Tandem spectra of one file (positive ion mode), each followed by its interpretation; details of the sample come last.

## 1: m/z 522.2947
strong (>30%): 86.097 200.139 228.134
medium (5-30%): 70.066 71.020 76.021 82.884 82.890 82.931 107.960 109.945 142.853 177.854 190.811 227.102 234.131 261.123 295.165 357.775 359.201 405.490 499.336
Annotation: Fragments with one fitting formula: 86.097 C5H12N+, 70.066 C4H8N+. Commonly read as 86.097 (leucine or isoleucine immonium), 70.066 (proline immonium), though other structures fit. Formula candidates: C23H45N3O8P+ 0.08. tR 8.1 min.

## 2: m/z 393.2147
strong (>30%): 200.139 [C9H18N3O2+]
medium (5-30%): 86.097 [C5H12N+] 155.118 [C8H15N2O+] 166.086 [C9H12NO2+] 183.113 [C9H15N2O2+] 215.202 228.134 [C10H18N3O3+] 359.160 393.210 [C19H29N4O5+ precursor]
weak (<5%): 87.056 120.081 [C8H10N+] 141.102 192.995 209.059 279.170 289.155 313.155 317.150 347.022 375.017 375.202
Annotation: [M+H]+ of C19H28N4O5; a weak lead is Asn-Leu-Phe, CC(C)CC(NC(=O)C(N)CC(N)=O)C(=O)NC(Cc1ccccc1)C(=O)O or something close to it. Likely class: Polypeptides. Confidence 0.52. tR 8.3 min.
Ranked candidates for C19H28N4O5 [M+H]+: 0.06 Asn-Ile-Phe, CCC(C)C(NC(=O)C(N)CC(N)=O)C(=O)NC(Cc1ccccc1)C(=O)O; 0.05 Asn-Leu-Phe, CC(C)CC(NC(=O)C(N)CC(N)=O)C(=O)NC(Cc1ccccc1)C(=O)O; 0.89 other

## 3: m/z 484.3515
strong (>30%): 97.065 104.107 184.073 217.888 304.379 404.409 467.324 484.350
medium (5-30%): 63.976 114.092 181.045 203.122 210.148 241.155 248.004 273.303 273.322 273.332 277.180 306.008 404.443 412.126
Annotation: Mass differences fit NH3 to 467.324. Fragments with one fitting formula: 114.092 C6H12NO+, 104.107 C5H14NO+, 97.065 C6H9O+. Commonly read as 104.107 (choline), though other structures fit. tR 8.1 min.

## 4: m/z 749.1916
strong (>30%): 463.142 749.190 [C32H38NaO19+ precursor]
medium (5-30%): 317.084 [C11H18NaO9+] 405.384 405.466 405.485 554.222 603.131 [C26H28NaO15+] 679.634
weak (<5%): 82.936 88.063 117.100 131.028 199.030 259.051 280.334 300.006 342.208 405.443 454.007 551.591 614.877
Annotation: Likely Camelliaside B, CC1OC(OCC2OC(Oc3c(-c4ccc(O)cc4)oc4cc(O)cc(O)c4c3=O)C(OC3OCC(O)C(O)C3O)C(O)C2O)C(O)C(O)C1O or a close isomer (C32H38O19, [M+Na]+). Confidence 0.75. tR 8.2 min.

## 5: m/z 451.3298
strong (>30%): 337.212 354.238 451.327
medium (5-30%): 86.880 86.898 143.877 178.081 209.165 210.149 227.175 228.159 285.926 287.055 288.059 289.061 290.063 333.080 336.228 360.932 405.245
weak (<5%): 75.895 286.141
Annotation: Formula candidates: C24H43N4O4+ 0.25. tR 8.4 min.

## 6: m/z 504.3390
strong (>30%): 89.060 [C4H9O2+] 133.086 [C6H13O3+]
medium (5-30%): 87.045 [C4H7O2+] 103.039 [C4H7O3+] 177.112 [C8H17O4+] 213.272 308.217 343.240 362.252 405.194 405.219 405.248 [C20H37O8+ loss of C2H13NO3] 405.269 412.841 459.278
weak (<5%): 66.944 70.983 179.803 241.165 405.287 [C21H41O7+ loss of CH9NO4]
Annotation: Tentatively CCOCCOCCOCCOCCOCCOCCOCCOCCOCCOCCO (C22H46O11, [M+NH4]+). Confidence 0.60. tR 8.2 min.
Ranked candidates for C22H46O11 [M+NH4]+: 0.60 CCOCCOCCOCCOCCOCCOCCOCCOCCOCCOCCO; 0.03 OCCOCCOCCOCCOCCCCOCCOCCOCCOCCOCCO; 0.37 other

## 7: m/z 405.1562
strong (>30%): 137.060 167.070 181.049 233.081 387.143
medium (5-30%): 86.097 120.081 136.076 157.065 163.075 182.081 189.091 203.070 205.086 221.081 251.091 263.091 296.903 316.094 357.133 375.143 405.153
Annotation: Fragments with one fitting formula: 120.081 C8H10N+, 86.097 C5H12N+. Commonly read as 120.081 (phenylalanine immonium), 86.097 (leucine or isoleucine immonium), though other structures fit. tR 8.4 min.

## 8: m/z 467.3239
strong (>30%): 337.212 [C18H29N2O4+] 354.238 [C18H32N3O4+] 449.312 [C24H41N4O4+ loss of H2O] 467.323 [C24H43N4O5+ precursor]
medium (5-30%): 72.081 [C4H10N+] 96.081 [C6H10N+] 127.087 [C6H11N2O+] 159.092 [C10H11N2+] 210.149 [C12H20NO2+] 226.180 [C13H24NO2+] 227.175 [C12H23N2O2+] 258.160 303.050 304.377 305.056 336.228 [C18H30N3O3+] 351.133
weak (<5%): 132.081 [C9H10N+] 228.160 [C12H22NO3+] 279.788 286.155 304.053
Annotation: Best ion formula, uncertain: C24H43N4O5+. This spectrum alone may not be enough to confirm it. Confidence 0.60. tR 8.2 min.

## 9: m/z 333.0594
strong (>30%): 157.011 [C4H6NaO5+] 177.055 [C10H9O3+ feruloyl acylium] 199.036 [C10H8NaO3+] 333.060 [C14H14NaO8+ precursor]
medium (5-30%): 277.000 277.071 287.055 309.900 315.134 318.037
weak (<5%): 85.029 145.028 165.018 234.990 235.045 271.045 277.874 288.059 289.056 315.080 315.098 327.911
Annotation: Likely feruloyl malate, COc1cc(C=CC(=O)OC(CC(=O)O)C(=O)O)ccc1O (C14H14O8, [M+Na]+). Likely class: Cinnamic acids and derivatives. Confidence 0.78. tR 8.3 min.
Ranked candidates for C14H14O8 [M+Na]+: 0.78 feruloyl malate, COc1cc(C=CC(=O)OC(CC(=O)O)C(=O)O)ccc1O; 0.22 other

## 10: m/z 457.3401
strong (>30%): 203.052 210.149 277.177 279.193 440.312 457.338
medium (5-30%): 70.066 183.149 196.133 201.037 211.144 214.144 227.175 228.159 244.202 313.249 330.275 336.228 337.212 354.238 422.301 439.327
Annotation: Formula candidates: C23H45N4O5+ 0.77. The first would be C23H44N4O5 as [M+H]+. If C23H45N4O5+: peaks explained: 440.312 C23H42N3O5+, 439.327 C23H43N4O4+, 422.301 C23H40N3O4+, 354.238 C18H32N3O4+, 330.275 C17H36N3O3+, 313.249 C17H33N2O3+, 279.193 C12H27N2O5+, 277.177 C12H25N2O5+, 244.202 C12H26N3O2+, 228.159 C12H22NO3+, 227.175 C12H23N2O2+, 214.144 C11H20NO3+, 211.144 C11H19N2O2+, 210.149 C12H20NO2+, 196.133 C11H18NO2+, 183.149 C10H19N2O+, 70.066 C4H8N+. tR 8.3 min.

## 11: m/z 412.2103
strong (>30%): 104.107 [C5H14NO+] 184.073 [C5H15NO4P+] 412.210 [C17H35NO8P+ precursor]
medium (5-30%): 85.029 [C4H5O2+] 86.097 [C5H12N+] 115.039 [C5H7O3+] 145.049 [C6H9O4+] 394.198 [C17H33NO7P+ loss of H2O]
weak (<5%): 51.982 70.066 73.029 97.029 127.039 133.050 163.060 229.143 [C12H21O4+] 271.154 304.379 366.202 385.003 405.422 405.475
Annotation: C17H35NO8P+; most likely C17H34NO8P as [M+H]+. No structure assigned. Confidence 0.83. tR 8.2 min.
Ranked candidates for C17H34NO8P [M+H]+: 0.06 CCCCCC(=O)OCC(COP(=O)([O-])OCC[N+](C)(C)C)OC(=O)CC; 0.05 CCCCCC(=O)OC(COC(=O)CC)COP(=O)([O-])OCC[N+](C)(C)C; 0.04 CCCCCCC(=O)OCC(COP(=O)([O-])OCC[N+](C)(C)C)OC(C)=O (in silico); 0.85 other

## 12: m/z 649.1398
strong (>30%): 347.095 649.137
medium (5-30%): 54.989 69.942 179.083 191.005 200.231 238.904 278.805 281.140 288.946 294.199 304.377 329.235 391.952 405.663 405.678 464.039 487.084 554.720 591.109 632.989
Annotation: Best ion formula, uncertain: C27H30NaO17+. tR 8.1 min.

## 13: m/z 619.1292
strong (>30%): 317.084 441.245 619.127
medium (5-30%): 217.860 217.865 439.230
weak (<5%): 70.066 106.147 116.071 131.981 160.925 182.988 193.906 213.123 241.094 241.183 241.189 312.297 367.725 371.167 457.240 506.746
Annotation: Fragments with one fitting formula: 116.071 C5H10NO2+, 70.066 C4H8N+. tR 8.2 min.

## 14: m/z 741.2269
strong (>30%): 287.055 [C15H11O6+]
medium (5-30%): 85.029 [C4H5O2+] 129.055 [C6H9O3+]
weak (<5%): 59.017 62.912 71.050 [C4H7O+] 86.920 102.994 111.044 138.861 147.065 153.055 239.091 329.065 405.309 405.329 405.350 405.367 405.397 527.407 665.392 690.870
Annotation: [M+H]+ of C33H40O19; a weak lead is CC1OC(Oc2c(-c3ccc(O)cc3)oc3cc(OC4OC(CO)C(O)C(O)C4OC4OC(C)C(O)C(O)C4O)cc(O)c3c2=O)C(O)C(O)C1O or something close to it. Likely class: Flavonoids. Confidence 0.53. tR 8.3 min.
Ranked candidates for C33H40O19 [M+H]+: 0.16 Kaempferol-3-Glucoside-2''-Rhamnoside-7-Rhamnoside, CC1OC(Oc2cc(O)c3c(=O)c(OC4OC(CO)C(O)C(O)C4OC4OC(C)C(O)C(O)C4O)c(-c4ccc(O)cc4)oc3c2)C(O)C(O)C1O; 0.10 CC1OC(Oc2cc(O)c3c(=O)c(OC4OC(C)C(O)C(O)C4OC4OC(CO)C(O)C(O)C4O)c(-c4ccc(O)cc4)oc3c2)C(O)C(O)C1O; 0.09 CC1OC(Oc2c(-c3ccc(O)cc3)oc3cc(OC4OC(CO)C(O)C(O)C4OC4OC(C)C(O)C(O)C4O)cc(O)c3c2=O)C(O)C(O)C1O; 0.08 CC1OC(Oc2cc(O)c3c(=O)c(OC4OC(C)C(OC5OC(CO)C(O)C(O)C5O)C(O)C4O)c(-c4ccc(O)cc4)oc3c2)C(O)C(O)C1O; 0.57 other

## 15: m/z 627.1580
strong (>30%): 303.050 [C15H11O7+]
medium (5-30%): 85.029 [C4H5O2+] 127.039 [C6H7O3+] 145.049 [C6H9O4+] 559.309
weak (<5%): 53.020 54.009 81.031 82.868 91.039 116.075 186.063 257.992 314.371 323.015 400.957 405.292 405.333 405.349 405.365 405.380 473.267
Annotation: C27H31O17+; most likely C27H30O17 as [M+H]+. No structure assigned. Confidence 0.74. tR 8.1 min.

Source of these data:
Organism: Euploea core
Instrument: Q Exactive
Study design: Untargeted metabolomics of a gut segment (midgut, MG1) from the butterfly Euploea core.
Title: Euploeacore ECMG1gutsegment untargeted mzxml
Repository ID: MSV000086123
